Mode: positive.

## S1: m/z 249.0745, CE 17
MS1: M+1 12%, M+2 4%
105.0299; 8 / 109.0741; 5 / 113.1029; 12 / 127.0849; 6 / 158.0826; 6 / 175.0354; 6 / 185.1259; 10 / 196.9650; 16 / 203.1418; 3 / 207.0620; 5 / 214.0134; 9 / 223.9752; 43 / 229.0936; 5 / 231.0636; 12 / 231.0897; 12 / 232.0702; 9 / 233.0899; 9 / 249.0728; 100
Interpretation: Precursor loses H2O to 231.0636. Small ions: 127.0849 C6H11N2O+. RT = 6.7 min

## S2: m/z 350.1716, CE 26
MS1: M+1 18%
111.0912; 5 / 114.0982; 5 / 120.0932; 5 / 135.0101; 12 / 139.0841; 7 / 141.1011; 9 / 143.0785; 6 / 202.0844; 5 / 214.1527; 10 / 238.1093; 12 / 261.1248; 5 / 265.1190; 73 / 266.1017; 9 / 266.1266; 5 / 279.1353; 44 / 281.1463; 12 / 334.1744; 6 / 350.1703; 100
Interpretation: Small ions: 141.1011 C7H13N2O+. RT = 6.7 min

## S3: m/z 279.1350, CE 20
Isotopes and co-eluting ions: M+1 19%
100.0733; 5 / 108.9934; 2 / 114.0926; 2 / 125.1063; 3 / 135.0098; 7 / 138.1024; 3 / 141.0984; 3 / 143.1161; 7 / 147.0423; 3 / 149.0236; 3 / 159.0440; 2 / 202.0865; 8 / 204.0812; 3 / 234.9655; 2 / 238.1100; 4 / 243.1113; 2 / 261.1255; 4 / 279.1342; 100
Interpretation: Small ions: 143.1161 C7H15N2O+, 125.1063 C7H13N2+. RT = 6.7 min

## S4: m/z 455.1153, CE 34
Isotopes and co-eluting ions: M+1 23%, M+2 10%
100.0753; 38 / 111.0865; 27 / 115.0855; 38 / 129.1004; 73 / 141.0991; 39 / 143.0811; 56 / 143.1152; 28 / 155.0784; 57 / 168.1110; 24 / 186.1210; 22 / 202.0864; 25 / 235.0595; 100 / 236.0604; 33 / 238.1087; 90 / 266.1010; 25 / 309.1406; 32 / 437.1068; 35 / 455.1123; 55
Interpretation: Formula candidates: C13H23N6O10S+ (score 0.13, explains 71%). Small ions: 168.1110 C8H14N3O+, 129.1004 C6H13N2O+, 115.0855 C5H11N2O+. RT = 6.7 min

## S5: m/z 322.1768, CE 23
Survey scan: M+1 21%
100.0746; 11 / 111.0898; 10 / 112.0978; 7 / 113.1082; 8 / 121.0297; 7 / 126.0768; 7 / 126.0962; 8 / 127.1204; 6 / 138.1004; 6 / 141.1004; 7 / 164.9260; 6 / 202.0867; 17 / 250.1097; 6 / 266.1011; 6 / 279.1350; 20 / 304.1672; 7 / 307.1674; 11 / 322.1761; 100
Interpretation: Small ions: 141.1004 C7H13N2O+, 100.0746 C5H10NO+. RT = 6.7 min

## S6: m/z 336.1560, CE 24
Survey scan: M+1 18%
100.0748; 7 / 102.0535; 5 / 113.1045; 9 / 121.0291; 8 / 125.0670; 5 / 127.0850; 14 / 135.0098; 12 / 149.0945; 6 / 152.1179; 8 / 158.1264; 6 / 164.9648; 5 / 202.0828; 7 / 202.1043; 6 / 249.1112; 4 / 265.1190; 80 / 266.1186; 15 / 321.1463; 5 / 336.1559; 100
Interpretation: Formula candidates: C13H26N3O5S+ (score 0.13, explains 53%). Small ions: 149.0945 C10H13O+, 127.0850 C6H11N2O+, 102.0535 C4H8NO2+, 100.0748 C5H10NO+. RT = 6.8 min

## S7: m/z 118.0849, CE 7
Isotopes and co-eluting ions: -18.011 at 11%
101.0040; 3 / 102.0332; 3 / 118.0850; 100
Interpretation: Ion formula C5H12NO2+; adduct and structure open. This scan alone may not settle the call. RT = 6.8 min

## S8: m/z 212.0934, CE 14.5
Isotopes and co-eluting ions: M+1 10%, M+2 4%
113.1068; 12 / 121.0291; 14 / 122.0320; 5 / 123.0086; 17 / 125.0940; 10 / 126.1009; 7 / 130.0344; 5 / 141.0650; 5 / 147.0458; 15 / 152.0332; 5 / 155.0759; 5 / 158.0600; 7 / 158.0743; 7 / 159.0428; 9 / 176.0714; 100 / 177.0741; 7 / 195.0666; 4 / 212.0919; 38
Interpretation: Precursor loses 2 H2O to 176.0714, C3H9NO2 to 121.0291. Small ions: 126.1009 C6H12N3+. RT = 6.8 min

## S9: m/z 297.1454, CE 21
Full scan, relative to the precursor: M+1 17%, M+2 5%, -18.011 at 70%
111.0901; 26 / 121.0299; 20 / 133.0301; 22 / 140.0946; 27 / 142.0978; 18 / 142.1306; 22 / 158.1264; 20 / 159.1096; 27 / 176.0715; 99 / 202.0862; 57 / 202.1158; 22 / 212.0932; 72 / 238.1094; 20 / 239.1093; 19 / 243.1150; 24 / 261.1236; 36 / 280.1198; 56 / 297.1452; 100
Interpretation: Precursor loses 2 H2O to 261.1236. Small ions: 111.0901 C6H11N2+. RT = 6.8 min

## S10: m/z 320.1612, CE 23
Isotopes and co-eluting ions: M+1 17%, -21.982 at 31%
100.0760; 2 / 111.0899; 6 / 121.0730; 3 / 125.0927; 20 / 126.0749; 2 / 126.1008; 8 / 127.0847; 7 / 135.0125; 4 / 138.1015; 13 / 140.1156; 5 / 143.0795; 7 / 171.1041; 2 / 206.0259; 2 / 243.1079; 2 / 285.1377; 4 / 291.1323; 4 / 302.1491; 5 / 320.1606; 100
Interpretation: Precursor loses H2O to 302.1491. Small ions: 143.0795 C6H11N2O2+, 127.0847 C6H11N2O+, 126.1008 C6H12N3+. RT = 6.8 min

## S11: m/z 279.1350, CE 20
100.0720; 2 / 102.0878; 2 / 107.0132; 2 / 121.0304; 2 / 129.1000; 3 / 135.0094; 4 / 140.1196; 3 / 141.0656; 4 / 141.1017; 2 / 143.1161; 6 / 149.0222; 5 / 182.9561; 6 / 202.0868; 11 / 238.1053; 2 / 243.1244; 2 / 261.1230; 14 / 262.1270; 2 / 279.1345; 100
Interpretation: Precursor loses H2O to 261.1230. Small ions: 143.1161 C7H15N2O+. RT = 6.9 min

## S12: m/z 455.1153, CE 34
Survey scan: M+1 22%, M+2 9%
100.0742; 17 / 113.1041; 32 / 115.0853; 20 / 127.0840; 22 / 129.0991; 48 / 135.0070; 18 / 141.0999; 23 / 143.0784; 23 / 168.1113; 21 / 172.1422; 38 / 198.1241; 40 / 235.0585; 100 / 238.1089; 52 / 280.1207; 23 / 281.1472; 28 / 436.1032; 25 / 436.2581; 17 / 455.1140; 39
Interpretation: Small ions: 172.1422 C8H18N3O+, 168.1113 C8H14N3O+, 115.0853 C5H11N2O+, 100.0742 C5H10NO+. RT = 6.9 min

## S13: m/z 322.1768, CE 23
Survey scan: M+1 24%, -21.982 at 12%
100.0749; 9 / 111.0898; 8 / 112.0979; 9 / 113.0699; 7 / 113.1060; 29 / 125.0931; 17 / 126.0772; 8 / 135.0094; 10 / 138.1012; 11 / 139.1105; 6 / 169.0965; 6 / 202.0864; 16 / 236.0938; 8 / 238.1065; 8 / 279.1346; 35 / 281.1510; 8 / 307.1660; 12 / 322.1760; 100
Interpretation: Formula candidates: C13H28N3O4S+ (score 0.73, explains 61%). If right, neutral C13H27N3O4S, [M+H]+. Under C13H28N3O4S+: fragments: 279.1346 C11H23N2O4S+, 202.0864 C9H16NO2S+, 139.1105 C9H15O+, 138.1012 C7H12N3+, 135.0094 C4H7O3S+, 113.1060 C6H13N2+, 113.0699 C5H9N2O+, 111.0898 C6H11N2+, 100.0749 C5H10NO+. RT = 6.9 min

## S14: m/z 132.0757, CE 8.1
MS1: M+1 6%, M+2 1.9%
114.0903; 3 / 115.0483; 6 <C4H7N2O2+ loss of NH3> / 132.0755; 100 <precursor>
Interpretation: Ion C4H10N3O2+, likely [M+H]+ of C4H9N3O2; structure open. This scan alone may not settle the call. RT = 7.0 min.
Chance of each structure: 2,5-Diketopiperazine, OC1=NCC(O)=NC1 as [M+NH4]+ 0.06; Dioxy-creatinine, CN1CC(O)=NC1=O as [M+NH4]+ 0.04; 3-Guanidinopropionic acid, NC(N)=NCCC(=O)O as [M+H]+ 0.03; other 0.87

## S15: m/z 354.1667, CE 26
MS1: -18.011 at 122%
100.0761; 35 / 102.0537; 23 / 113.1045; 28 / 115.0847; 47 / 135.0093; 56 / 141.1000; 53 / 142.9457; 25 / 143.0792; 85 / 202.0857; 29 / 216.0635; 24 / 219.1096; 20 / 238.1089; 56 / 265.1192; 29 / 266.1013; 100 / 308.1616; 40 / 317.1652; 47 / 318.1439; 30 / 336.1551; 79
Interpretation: Precursor loses H2O to 336.1551, 2 H2O to 318.1439, CH2O2 to 308.1616. Small ions: 102.0537 C4H8NO2+. RT = 7.0 min

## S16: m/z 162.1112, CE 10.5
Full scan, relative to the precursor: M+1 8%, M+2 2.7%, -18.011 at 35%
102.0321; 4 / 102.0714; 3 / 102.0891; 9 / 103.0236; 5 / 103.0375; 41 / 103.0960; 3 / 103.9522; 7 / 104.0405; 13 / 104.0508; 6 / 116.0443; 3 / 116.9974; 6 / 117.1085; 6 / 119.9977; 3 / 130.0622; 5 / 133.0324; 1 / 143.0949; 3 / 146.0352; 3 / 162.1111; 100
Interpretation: Ion formula C7H16NO3+; adduct and structure open. RT = 7.0 min

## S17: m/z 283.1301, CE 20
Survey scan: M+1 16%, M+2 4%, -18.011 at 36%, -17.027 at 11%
100.0746; 28 <C5H10NO+ loss of C5H13NO4S> / 101.0686; 43 / 102.0516; 31 / 103.0376; 28 <C4H7O3+ loss of C6H16N2O2S> / 121.0294; 26 <C4H9O2S+ loss of C6H14N2O3> / 125.0942; 23 <C8H13O+ loss of C2H10N2O4S> / 127.0848; 24 <C6H11N2O+ loss of C4H12O4S> / 135.0100; 65 <C4H7O3S+ loss of C6H16N2O2> / 145.0954; 48 <C6H13N2O2+ loss of C4H10O3S> / 146.0773; 33 / 159.0443; 22 / 176.0704; 49 / 184.1403; 23 / 229.0981; 62 <C10H17N2O2S+ loss of 3 H2O> / 238.1051; 31 / 247.1076; 100 <C10H19N2O3S+ loss of 2 H2O> / 266.1048; 74 / 283.1318; 41 <precursor>
Interpretation: Ion C10H23N2O5S+, likely [M+H]+ of C10H22N2O5S; structure open. RT = 7.0 min

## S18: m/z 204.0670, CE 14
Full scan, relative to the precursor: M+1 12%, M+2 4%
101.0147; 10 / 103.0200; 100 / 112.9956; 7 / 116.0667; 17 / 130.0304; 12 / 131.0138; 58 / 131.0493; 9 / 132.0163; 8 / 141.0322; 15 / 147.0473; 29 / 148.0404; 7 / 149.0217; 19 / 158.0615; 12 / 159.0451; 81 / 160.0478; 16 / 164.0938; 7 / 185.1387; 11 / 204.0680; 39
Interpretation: Precursor loses CH3NO to 159.0451, CH2O2 to 158.0615. RT = 7.0 min

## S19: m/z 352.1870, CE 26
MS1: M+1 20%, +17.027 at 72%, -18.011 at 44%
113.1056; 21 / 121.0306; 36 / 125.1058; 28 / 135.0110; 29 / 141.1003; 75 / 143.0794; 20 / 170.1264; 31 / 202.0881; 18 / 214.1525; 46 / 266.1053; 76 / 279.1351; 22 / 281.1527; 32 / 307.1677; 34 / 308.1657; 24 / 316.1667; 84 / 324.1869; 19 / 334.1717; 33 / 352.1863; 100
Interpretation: Small ions: 170.1264 C8H16N3O+, 141.1003 C7H13N2O+, 125.1058 C7H13N2+, 113.1056 C6H13N2+. RT = 7.1 min

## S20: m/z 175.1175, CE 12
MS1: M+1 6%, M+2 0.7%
108.0423; 3 / 112.0858; 5 <C5H10N3+ loss of CH5NO2> / 114.0511; 7 / 114.0717; 5 / 115.0849; 11 <C5H11N2O+ loss of CH4N2O> / 116.0695; 74 <C5H10NO2+ loss of CH5N3> / 116.0929; 3 / 117.0366; 3 / 117.0707; 9 / 130.0963; 26 <C5H12N3O+ loss of CH3NO> / 135.0096; 2 / 157.0419; 2 / 158.0911; 11 <C6H12N3O2+ loss of NH3> / 159.0869; 4 / 175.1181; 100 <precursor>
Interpretation: Tentatively Arginine, NC(N)=NCCCC(N)C(=O)O (C6H14N4O2, [M+H]+). RT = 7.1 min.
Chance of each structure for C6H14N4O2 [M+H]+: Arginine, NC(N)=NCCCC(N)C(=O)O 0.67; other 0.33

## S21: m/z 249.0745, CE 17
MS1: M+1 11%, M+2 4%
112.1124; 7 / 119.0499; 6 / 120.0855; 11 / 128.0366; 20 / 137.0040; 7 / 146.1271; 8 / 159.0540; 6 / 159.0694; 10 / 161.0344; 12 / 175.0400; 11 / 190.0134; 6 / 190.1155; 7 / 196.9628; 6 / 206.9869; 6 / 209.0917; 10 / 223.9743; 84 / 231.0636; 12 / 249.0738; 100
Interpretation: Precursor loses H2O to 231.0636. RT = 7.1 min

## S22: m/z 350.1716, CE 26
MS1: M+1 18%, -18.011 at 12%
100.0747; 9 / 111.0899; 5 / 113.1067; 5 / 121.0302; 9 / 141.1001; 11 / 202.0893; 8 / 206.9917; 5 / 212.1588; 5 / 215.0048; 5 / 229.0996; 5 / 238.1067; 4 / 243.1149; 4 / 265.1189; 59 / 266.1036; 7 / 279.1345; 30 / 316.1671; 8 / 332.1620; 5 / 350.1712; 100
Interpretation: Probably not a sample metabolite as such: iron adduct ion, FeC15H34O5+. RT = 7.1 min

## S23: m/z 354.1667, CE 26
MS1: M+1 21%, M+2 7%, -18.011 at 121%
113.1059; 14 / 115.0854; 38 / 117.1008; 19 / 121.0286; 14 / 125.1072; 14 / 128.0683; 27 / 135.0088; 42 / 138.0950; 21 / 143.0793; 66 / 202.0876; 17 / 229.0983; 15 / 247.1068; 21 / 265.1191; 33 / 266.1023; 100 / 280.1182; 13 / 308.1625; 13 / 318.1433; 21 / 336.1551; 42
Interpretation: Precursor loses H2O to 336.1551. Small ions: 117.1008 C5H13N2O+, 115.0854 C5H11N2O+, 113.1059 C6H13N2+. RT = 7.2 min

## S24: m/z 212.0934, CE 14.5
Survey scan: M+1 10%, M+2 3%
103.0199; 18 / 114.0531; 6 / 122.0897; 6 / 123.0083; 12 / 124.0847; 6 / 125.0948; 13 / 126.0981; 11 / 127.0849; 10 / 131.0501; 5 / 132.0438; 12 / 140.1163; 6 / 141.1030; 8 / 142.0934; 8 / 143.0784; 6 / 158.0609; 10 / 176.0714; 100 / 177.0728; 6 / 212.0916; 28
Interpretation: Precursor loses 2 H2O to 176.0714. RT = 7.2 min

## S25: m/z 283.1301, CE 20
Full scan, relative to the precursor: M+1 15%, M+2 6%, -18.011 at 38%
100.0745; 31 <C5H10NO+ loss of C5H13NO4S> / 101.0694; 26 <C4H9N2O+ loss of C6H14O4S> / 102.0532; 44 <C4H8NO2+ loss of C6H15NO3S> / 117.0975; 17 / 127.0845; 33 <C6H11N2O+ loss of C4H12O4S> / 135.0102; 48 <C4H7O3S+ loss of C6H16N2O2> / 145.0955; 100 <C6H13N2O2+ loss of C4H10O3S> / 176.0731; 54 / 202.0867; 50 <C9H16NO2S+ loss of CH7NO3> / 208.1154; 23 <C8H18NO5+ loss of C2H5NS> / 229.0969; 26 / 238.1076; 28 <C9H20NO4S+ loss of CH3NO> / 239.1046; 34 / 247.1093; 93 / 248.1113; 18 / 265.1206; 26 / 266.1031; 40 <C10H20NO5S+ loss of NH3> / 283.1278; 34 <precursor>
Interpretation: Ion C10H23N2O5S+, likely [M+H]+ of C10H22N2O5S; structure open. RT = 7.2 min

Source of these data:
Source: Homo sapiens
Mass spectrometer: Agilent 6550 QTOF
Sample metadata: method: HILIC positive mode; material: follicular fluid; fertility status: Control; sample source: Follicular fluid
Study: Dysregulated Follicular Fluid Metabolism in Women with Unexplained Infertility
